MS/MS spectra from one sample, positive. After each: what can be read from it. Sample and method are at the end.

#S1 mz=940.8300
55.055 (222, C4H7+), 57.070 (148, C4H9+), 67.055 (314, C5H7+), 69.070 (425, C5H9+), 71.086 (107, C5H11+), 79.054 (40), 81.070 (424, C6H9+), 83.086 (466, C6H11+), 93.070 (127, C7H9+), 95.086 (632, C7H11+), 96.089 (30), 97.101 (256, C7H13+), 99.080 (30), 107.085 (130, C8H11+), 109.101 (310, C8H13+), 111.117 (97, C8H15+), 121.101 (182, C9H13+), 123.117 (79, C9H15+), 135.117 (174, C10H15+), 149.132 (103, C11H17+), 247.243 (30), 265.252 (124, C18H33O+), 283.262 (81, C18H35O2+), 339.290 (212, C21H39O3+), 340.293 (34), 603.535 (999, C39H71O4+), 604.539 (503, C39H72O4+•), 605.542 (74)
Result: Ion formula probably C60H110NO6+. Retention time: 7.4 min.

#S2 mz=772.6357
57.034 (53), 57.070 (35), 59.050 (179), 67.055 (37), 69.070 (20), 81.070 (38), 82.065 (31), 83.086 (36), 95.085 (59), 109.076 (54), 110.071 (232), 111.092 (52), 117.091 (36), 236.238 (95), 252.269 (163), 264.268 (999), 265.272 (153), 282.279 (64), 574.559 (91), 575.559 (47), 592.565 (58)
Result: Low-mass fragments fit 111.092 C6H11N2+, 109.076 C6H9N2+, 95.085 C7H11+, 59.050 C3H7O+, 57.034 C3H5O+. Retention time: 7.2 min.

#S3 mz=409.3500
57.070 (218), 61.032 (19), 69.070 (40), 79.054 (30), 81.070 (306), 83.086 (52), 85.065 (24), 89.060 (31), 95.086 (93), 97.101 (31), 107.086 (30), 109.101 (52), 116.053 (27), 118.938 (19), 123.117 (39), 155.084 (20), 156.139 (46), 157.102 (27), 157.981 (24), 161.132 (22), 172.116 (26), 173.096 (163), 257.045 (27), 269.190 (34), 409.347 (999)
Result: Low-mass fragments fit 161.132 C12H17+, 157.102 C12H13+, 123.117 C9H15+, 109.101 C8H13+, 107.086 C8H11+, 97.101 C7H13+, 95.086 C7H11+, 89.060 C4H9O2+, 85.065 C5H9O+, 83.086 C6H11+, 81.070 C6H9+, 79.054 C6H7+, 69.070 C5H9+, 57.070 C4H9+. Retention time: 6.3 min.

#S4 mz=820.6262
57.034 (270, C3H5O+), 59.050 (999, C3H7O+), 87.044 (74, C4H7O2+), 115.075 (99, C6H11O2+), 117.091 (96, C6H13O2+), 131.947 (59), 170.899 (63), 243.811 (68), 355.274 (65), 437.674 (64), 465.511 (65), 489.177 (67), 512.892 (70), 614.525 (59), 715.845 (60), 820.622 (314, C46H87NNaO9+ precursor)
Result: Tentatively the lipid HexCer 40:2;O3 (C46H87NO9, [M+Na]+). This ion alone may not settle the call. Retention time: 7.5 min.

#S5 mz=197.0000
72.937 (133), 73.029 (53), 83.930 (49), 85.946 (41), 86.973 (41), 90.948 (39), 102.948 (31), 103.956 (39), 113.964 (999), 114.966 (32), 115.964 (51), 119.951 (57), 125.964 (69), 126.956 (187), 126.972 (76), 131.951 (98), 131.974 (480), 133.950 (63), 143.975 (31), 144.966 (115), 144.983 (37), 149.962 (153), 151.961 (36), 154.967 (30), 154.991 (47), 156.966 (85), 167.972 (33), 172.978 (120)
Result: Reads as inorganic or metal-containing ion. Retention time: 7.9 min.

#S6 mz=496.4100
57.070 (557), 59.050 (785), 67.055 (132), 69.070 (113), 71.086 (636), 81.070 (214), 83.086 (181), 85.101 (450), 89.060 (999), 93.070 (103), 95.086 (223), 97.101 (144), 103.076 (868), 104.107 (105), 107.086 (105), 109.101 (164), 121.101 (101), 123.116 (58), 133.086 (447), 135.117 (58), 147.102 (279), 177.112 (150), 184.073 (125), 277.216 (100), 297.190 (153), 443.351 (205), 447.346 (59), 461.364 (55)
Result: Low-mass fragments fit 135.117 C10H15+, 121.101 C9H13+, 109.101 C8H13+, 107.086 C8H11+, 104.107 C5H14NO+, 97.101 C7H13+, 95.086 C7H11+, 93.070 C7H9+, 89.060 C4H9O2+, 85.101 C6H13+, 83.086 C6H11+, 81.070 C6H9+, 71.086 C5H11+, 69.070 C5H9+, 67.055 C5H7+, 59.050 C3H7O+, 57.070 C4H9+. Retention time: 5.2 min.

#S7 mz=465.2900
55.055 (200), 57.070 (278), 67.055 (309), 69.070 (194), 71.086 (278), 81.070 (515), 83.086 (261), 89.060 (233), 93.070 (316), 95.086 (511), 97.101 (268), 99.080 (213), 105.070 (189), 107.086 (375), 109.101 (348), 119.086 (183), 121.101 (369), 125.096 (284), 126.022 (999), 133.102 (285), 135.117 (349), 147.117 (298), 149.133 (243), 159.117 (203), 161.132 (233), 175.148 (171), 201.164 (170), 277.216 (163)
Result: Low-mass fragments fit 161.132 C12H17+, 159.117 C12H15+, 149.133 C11H17+, 147.117 C11H15+, 135.117 C10H15+, 133.102 C10H13+, 121.101 C9H13+, 119.086 C9H11+, 109.101 C8H13+, 107.086 C8H11+, 105.070 C8H9+, 97.101 C7H13+, 95.086 C7H11+, 93.070 C7H9+, 89.060 C4H9O2+, 83.086 C6H11+, 81.070 C6H9+, 71.086 C5H11+, 69.070 C5H9+, 67.055 C5H7+, 57.070 C4H9+, 55.055 C4H7+. Tentative formulas, best first: C32H37N2O+ (96% of fragment height). Retention time: 4.1 min.

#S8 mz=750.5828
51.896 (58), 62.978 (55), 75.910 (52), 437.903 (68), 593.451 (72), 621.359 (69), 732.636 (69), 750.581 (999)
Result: Ion formula probably C42H81NNaO8+. A better scan would help confirm this. Retention time: 6.7 min.

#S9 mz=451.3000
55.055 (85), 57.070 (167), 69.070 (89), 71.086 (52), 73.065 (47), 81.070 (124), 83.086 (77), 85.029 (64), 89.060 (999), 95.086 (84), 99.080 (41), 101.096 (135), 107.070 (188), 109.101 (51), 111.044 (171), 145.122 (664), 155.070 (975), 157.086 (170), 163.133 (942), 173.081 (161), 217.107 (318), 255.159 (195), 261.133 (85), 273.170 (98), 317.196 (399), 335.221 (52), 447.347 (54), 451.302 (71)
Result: Low-mass fragments fit 163.133 C8H19O3+, 109.101 C8H13+, 107.070 C4H11O3+, 95.086 C7H11+, 89.060 C4H9O2+, 85.029 C4H5O2+, 83.086 C6H11+, 81.070 C6H9+, 71.086 C5H11+, 69.070 C5H9+, 57.070 C4H9+, 55.055 C4H7+. Tentative formulas, best first: C21H43N2O8+ (96% of fragment height). Retention time: 4.2 min.

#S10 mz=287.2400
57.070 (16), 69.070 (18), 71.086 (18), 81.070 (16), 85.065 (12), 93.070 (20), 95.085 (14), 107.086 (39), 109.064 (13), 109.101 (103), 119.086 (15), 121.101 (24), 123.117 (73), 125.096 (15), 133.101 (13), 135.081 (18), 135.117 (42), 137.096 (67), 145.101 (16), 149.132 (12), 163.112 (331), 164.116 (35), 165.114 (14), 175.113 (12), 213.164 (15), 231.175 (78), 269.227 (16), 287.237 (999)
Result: Low-mass fragments fit 71.086 C5H11+, 69.070 C5H9+. Retention time: 5.0 min.

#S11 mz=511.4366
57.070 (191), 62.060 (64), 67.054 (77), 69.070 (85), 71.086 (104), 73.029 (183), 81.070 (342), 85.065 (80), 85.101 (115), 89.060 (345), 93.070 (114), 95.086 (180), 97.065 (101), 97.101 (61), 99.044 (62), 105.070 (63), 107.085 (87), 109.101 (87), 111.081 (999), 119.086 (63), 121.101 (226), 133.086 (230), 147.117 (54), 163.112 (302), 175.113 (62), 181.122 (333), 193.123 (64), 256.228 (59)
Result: Low-mass fragments fit 147.117 C11H15+, 121.101 C9H13+, 119.086 C9H11+, 109.101 C8H13+, 107.085 C8H11+, 105.070 C8H9+, 97.101 C7H13+, 95.086 C7H11+, 93.070 C7H9+, 89.060 C4H9O2+, 85.101 C6H13+, 81.070 C6H9+, 73.029 C3H5O2+, 71.086 C5H11+, 69.070 C5H9+, 67.054 C5H7+, 62.060 C2H8NO+, 57.070 C4H9+. Retention time: 6.0 min.

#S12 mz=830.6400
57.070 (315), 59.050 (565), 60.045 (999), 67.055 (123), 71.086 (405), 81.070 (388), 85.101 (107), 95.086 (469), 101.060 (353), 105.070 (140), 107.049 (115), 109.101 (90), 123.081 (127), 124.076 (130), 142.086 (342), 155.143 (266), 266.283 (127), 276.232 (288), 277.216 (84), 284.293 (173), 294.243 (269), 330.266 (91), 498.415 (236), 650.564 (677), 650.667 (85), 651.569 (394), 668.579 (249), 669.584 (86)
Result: Low-mass fragments fit 109.101 C8H13+, 105.070 C8H9+, 95.086 C7H11+, 85.101 C6H13+, 81.070 C6H9+, 71.086 C5H11+, 67.055 C5H7+, 60.045 C2H6NO+, 59.050 C3H7O+, 57.070 C4H9+. Retention time: 6.4 min.

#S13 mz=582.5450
56.050 (34), 81.070 (42, C6H9+), 82.065 (73, C5H8N+), 85.101 (22), 95.086 (69, C7H11+), 135.117 (25), 142.939 (30), 164.921 (118), 166.916 (173), 236.237 (178, C16H30N+), 252.268 (228, C17H34N+), 253.273 (29), 264.268 (999, C18H34N+), 265.273 (196), 281.297 (71), 282.279 (211, C18H36NO+), 283.282 (24), 292.298 (27), 306.319 (22), 546.524 (44, C36H68NO2+ (loss of 2 H2O)), 564.533 (33)
Result: Likely the lipid Cer 36:1;O3 (C36H71NO4, [M+H]+). Retention time: 7.3 min.

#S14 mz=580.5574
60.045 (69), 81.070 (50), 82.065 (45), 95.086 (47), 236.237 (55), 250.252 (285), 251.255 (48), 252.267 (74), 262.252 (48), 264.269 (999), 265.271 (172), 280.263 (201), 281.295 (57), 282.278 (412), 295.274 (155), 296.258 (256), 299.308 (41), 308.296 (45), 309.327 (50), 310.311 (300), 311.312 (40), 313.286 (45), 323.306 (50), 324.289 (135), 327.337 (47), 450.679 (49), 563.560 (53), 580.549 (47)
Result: Low-mass fragments fit 81.070 C6H9+, 60.045 C2H6NO+. Retention time: 6.3 min.

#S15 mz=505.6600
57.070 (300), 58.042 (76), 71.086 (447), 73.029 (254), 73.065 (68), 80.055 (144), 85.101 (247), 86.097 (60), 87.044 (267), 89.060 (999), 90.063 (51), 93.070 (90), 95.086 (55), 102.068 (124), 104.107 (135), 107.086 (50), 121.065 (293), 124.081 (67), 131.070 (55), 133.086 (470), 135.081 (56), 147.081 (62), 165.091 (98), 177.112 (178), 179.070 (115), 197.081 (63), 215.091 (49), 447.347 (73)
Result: Low-mass fragments fit 104.107 C5H14NO+, 95.086 C7H11+, 93.070 C7H9+, 89.060 C4H9O2+, 87.044 C4H7O2+, 86.097 C5H12N+, 85.101 C6H13+, 73.029 C3H5O2+, 71.086 C5H11+, 57.070 C4H9+. Retention time: 4.3 min.

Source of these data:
Species: Homo sapiens
Acquired on: Q Exactive
This injection: material: feces; extract: ethanol-water (9:1); method: C18 reverse phase, positive ESI, Q Exactive; time: day 3
Accession: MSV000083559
